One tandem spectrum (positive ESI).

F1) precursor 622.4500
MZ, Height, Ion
89.0603, 13, C4H9O2+
133.0860, 12, C6H13O3+
163.1482, 3, 
177.1122, 4, 
243.2108, 6, C18H27+
261.2213, 10, C18H29O+
279.2320, 4, C18H31O2+
305.2475, 27, C20H33O2+
323.2580, 100, C20H35O3+
324.2614, 4, 
367.2847, 2, 
Best ion formula, uncertain: C30H65NNaO10+. Another ion of the same compound would help confirm this. (p = 0.86). RT 49.1 min.

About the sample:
Organism: Aspergillus nidulans
Acquired on: Q Exactive
Study design: Aspergillus nidulans wild type is compared with a strain in which the histone deacetylase RpdA is knocked down, to see how HDAC loss changes the secondary metabolome. Three biological replicates of each strain were extracted with organic solvent.
Preparation in this study: Organic solvent extracts of fungal cultures analysed by LC-MS/MS on a Q Exactive.
Extract: organic solvent extract
Genotype: wild type
Strain: FGSC A4
Data set: Effect of HDAC inhibition on metabolome of Aspergillus nidulans and discovery of many aspercryptins
